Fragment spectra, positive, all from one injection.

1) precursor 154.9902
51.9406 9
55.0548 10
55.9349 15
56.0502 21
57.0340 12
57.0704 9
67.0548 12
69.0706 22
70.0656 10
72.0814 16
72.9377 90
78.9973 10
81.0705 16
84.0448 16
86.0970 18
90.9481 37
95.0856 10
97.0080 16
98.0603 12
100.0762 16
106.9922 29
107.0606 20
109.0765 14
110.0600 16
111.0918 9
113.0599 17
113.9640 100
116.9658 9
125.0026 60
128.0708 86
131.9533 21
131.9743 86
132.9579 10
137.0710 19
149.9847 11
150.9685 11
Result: Probably not a sample metabolite as such: iron adduct ion, FeC4H7N2O+. This scan alone may not settle the call. RT = 911 s

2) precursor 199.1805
55.0549 9 C4H7+ (C7H16N2O lost)
56.0500 7 C3H6N+ (C8H17NO lost)
57.0341 19 C3H5O+ (C8H18N2 lost)
57.0706 18 C4H9+ (C7H14N2O lost)
68.0501 8 C4H6N+ (C7H17NO lost)
69.0703 13 C5H9+ (C6H14N2O lost)
70.0656 8 C4H8N+ (C7H15NO lost)
72.0449 9 C3H6NO+ (C8H17N lost)
72.0814 3
74.0970 100 C4H12N+ (C7H11NO lost)
75.1002 5
81.0450 9 C4H5N2+ (C7H18O lost)
81.0704 5 C6H9+ (C5H14N2O lost)
83.0494 4
83.0858 9 C6H11+ (C5H12N2O lost)
84.0447 4
86.0604 5 C4H8NO+ (C7H15N lost)
95.0859 4
97.1012 6 C7H13+ (C4H10N2O lost)
98.0601 10 C5H8NO+ (C6H15N lost)
98.0715 25
99.0443 4
100.0761 33 C5H10NO+ (C6H13N lost)
107.0857 4
114.0550 5
128.9501 5
146.0810 6
154.0856 3
156.0104 11
161.0822 14
172.0053 5
172.0780 4
172.0956 6
174.0211 8
179.0923 5
199.1805 16 C11H23N2O+ precursor
Result: Ion C11H23N2O+, likely [M+H]+ of C11H22N2O; structure open. Likely class: Organic carbonic acids and derivatives. This scan alone may not settle the call. RT = 888 s.
Possible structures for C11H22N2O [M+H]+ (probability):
3-cyclohexyl-1,1-diethylurea, CCN(CC)C(=O)NC1CCCCC1 (0.18)
something else (0.82)

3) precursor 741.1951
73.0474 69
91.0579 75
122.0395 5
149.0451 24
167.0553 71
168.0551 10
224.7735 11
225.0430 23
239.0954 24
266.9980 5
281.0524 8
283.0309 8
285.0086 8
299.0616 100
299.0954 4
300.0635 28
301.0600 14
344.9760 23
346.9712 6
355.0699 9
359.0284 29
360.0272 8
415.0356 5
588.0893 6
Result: Reads as siloxane background ion. RT = 949 s

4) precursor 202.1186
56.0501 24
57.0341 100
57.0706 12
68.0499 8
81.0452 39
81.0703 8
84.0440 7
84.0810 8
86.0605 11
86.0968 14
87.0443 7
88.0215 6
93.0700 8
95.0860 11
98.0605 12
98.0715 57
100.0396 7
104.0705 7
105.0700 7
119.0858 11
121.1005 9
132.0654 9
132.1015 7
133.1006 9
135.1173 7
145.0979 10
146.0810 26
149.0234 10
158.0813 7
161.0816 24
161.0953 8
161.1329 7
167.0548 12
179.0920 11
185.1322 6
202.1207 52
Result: By mass alone: 158.0813 C7H12NO3+, 145.0979 C6H13N2O2+, 119.0858 C9H11+, 105.0700 C8H9+, 104.0705 C4H10NO2+, 100.0396 C4H6NO2+, 98.0715 C4H8N3+, 98.0605 C5H8NO+, 93.0700 C7H9+, 87.0443 C4H7O2+, 86.0968 C5H12N+, 86.0605 C4H8NO+, 84.0810 C5H10N+, 81.0452 C4H5N2+, 68.0499 C4H6N+, 56.0501 C3H6N+. RT = 949 s

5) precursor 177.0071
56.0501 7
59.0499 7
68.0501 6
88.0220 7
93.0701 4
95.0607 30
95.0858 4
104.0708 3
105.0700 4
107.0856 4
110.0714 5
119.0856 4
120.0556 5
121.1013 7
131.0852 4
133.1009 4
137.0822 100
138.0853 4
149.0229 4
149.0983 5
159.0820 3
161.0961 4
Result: By mass alone: 68.0501 C4H6N+, 56.0501 C3H6N+. RT = 862 s

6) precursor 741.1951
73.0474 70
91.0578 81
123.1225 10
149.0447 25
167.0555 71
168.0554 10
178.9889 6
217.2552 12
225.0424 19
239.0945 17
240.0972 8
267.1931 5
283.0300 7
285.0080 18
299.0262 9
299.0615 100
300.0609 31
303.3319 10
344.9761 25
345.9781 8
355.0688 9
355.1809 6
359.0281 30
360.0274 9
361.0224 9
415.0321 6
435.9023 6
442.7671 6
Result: Reads as siloxane background ion. RT = 872 s

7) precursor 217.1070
55.0549 25 C4H7+ (C6H10O5 lost)
57.0340 11 C3H5O+ (C7H12O4 lost)
57.0704 11 C4H9+ (C6H8O5 lost)
69.0705 10 C5H9+ (C5H8O5 lost)
72.0445 9
81.0702 10 C6H9+ (C4H8O5 lost)
83.0496 34 C5H7O+ (C5H10O4 lost)
83.0857 12 C6H11+ (C4H6O5 lost)
85.0653 14 C5H9O+ (C5H8O4 lost)
87.0445 9 C4H7O2+ (C6H10O3 lost)
89.0604 12 C4H9O2+ (C6H8O3 lost)
93.0701 14 C7H9+ (C3H8O5 lost)
95.0856 13 C7H11+ (C3H6O5 lost)
101.0599 31 C5H9O2+ (C5H8O3 lost)
105.0699 13 C8H9+ (C2H8O5 lost)
109.1010 9 C8H13+ (C2H4O5 lost)
111.0442 85 C6H7O2+ (C4H10O3 lost)
119.0856 17 C9H11+ (CH6O5 lost)
120.0801 9
121.1010 23 C9H13+ (CH4O5 lost)
127.0753 13 C7H11O2+ (C3H6O3 lost)
129.0543 14 C6H9O3+ (C4H8O2 lost)
133.1015 17
135.1167 10
145.1010 11
149.0960 9
155.0701 100 C8H11O3+ (C2H6O2 lost)
156.0741 12
159.1164 9
161.1328 14
173.0819 67 C8H13O4+ (C2H4O lost)
201.1631 9
203.1427 74
204.1454 11
205.1586 16
217.1057 48 C10H17O5+ precursor
Result: Tentative composition C10H17O5+. RT = 863 s.
Possible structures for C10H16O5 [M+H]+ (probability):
Lactone G (AA-DEG), O=C1CCCCC(=O)OCCOCCO1 (0.31)
something else (0.69)

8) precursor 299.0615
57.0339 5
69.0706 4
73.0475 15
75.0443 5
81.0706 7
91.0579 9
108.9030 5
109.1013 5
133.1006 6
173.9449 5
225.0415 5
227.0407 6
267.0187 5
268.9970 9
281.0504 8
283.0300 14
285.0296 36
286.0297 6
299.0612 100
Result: By mass alone: 75.0443 C3H7O2+, 57.0339 C3H5O+. RT = 906 s

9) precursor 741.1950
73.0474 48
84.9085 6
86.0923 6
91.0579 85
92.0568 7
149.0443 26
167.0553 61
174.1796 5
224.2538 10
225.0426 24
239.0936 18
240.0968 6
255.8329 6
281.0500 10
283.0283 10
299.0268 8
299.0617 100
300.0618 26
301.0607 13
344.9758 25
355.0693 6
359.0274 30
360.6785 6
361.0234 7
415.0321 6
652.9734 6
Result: Reads as siloxane background ion. RT = 921 s

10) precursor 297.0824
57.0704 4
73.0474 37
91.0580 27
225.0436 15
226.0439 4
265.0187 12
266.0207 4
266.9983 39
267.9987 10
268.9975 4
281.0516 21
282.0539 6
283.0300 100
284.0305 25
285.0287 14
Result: Reads as siloxane background ion. RT = 913 s

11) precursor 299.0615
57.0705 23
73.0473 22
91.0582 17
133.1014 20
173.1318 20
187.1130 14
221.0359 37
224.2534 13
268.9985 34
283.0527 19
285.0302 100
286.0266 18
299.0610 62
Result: By mass alone: 57.0705 C4H9+. RT = 957 s

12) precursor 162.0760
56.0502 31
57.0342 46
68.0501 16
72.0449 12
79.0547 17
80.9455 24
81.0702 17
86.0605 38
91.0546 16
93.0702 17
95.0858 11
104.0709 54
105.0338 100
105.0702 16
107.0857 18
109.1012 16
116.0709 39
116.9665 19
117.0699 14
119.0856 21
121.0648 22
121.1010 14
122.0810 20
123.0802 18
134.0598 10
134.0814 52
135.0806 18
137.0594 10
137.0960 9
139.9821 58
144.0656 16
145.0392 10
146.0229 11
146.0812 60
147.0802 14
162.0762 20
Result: Ion C6H12NO4+, likely [M+H]+ of C6H11NO4; structure open. RT = 863 s

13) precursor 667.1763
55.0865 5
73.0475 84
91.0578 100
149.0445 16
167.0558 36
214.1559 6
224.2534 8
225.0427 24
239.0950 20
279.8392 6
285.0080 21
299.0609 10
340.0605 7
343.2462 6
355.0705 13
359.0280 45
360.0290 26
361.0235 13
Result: Reads as siloxane background ion. RT = 869 s

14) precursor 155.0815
53.0392 7 C4H5+ (C3H6N2O2 lost)
55.0549 15 C4H7+ (C3H4N2O2 lost)
56.0502 21 C3H6N+ (C4H5NO2 lost)
57.0342 18 C3H5O+ (C4H6N2O lost)
57.0706 12 C4H9+ (C3H2N2O2 lost)
67.0549 10 C5H7+ (C2H4N2O2 lost)
69.0706 19 C5H9+ (C2H2N2O2 lost)
71.0500 7 C4H7O+ (C3H4N2O lost)
72.0813 17 C4H10N+ (C3HNO2 lost)
81.0704 17 C6H9+ (CH2N2O2 lost)
82.0658 8 C5H8N+ (C2H3NO2 lost)
83.0497 9 C5H7O+ (C2H4N2O lost)
83.0861 10 C6H11+ (CN2O2 lost)
84.0448 11 C4H6NO+ (C3H5NO lost)
86.0967 17
95.0496 15 C6H7O+ (CH4N2O lost)
95.0858 11
97.0648 9 C6H9O+ (CH2N2O lost)
97.1015 8
98.0603 12 C5H8NO+ (C2H3NO lost)
100.0758 17 C5H10NO+ (C2HNO lost)
105.0450 7 C6H5N2+ (CH6O2 lost)
107.0607 29 C6H7N2+ (CH4O2 lost)
108.0684 9
109.0649 12
109.1015 8
110.0604 22 C6H8NO+ (CH3NO lost)
111.0442 10 C6H7O2+ (CH4N2 lost)
111.0807 11
113.0602 16 C6H9O2+ (CH2N2 lost)
116.0707 11 C5H10NO2+ (C2HN lost)
128.0707 100 C6H10NO2+ (HCN lost)
129.1024 7
137.0707 15 C7H9N2O+ (H2O lost)
141.0006 8
155.0817 32 C7H11N2O2+ precursor
Result: Ion C7H11N2O2+, likely [M+H]+ of C7H10N2O2; structure open. RT = 923 s

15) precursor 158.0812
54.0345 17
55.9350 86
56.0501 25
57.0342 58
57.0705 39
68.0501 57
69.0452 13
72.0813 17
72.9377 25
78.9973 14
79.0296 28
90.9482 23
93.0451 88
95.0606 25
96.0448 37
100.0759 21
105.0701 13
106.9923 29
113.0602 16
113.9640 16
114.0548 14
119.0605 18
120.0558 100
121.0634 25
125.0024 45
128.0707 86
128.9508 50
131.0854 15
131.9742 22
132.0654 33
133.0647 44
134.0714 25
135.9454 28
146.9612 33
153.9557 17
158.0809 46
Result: Tentative composition C7H12NO3+. The call may need more than this one scan. Much of the strong signal is not assigned to this ion. RT = 902 s

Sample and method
Source given for the study: environmental samples
MS platform: Q Exactive HF
Preparation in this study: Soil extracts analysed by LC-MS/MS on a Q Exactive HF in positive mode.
Method: positive mode LC-MS/MS, Q Exactive HF
Setting: forest
Material: forest soil
Project: Tuebingen Forest Soil Meta-Metabolome
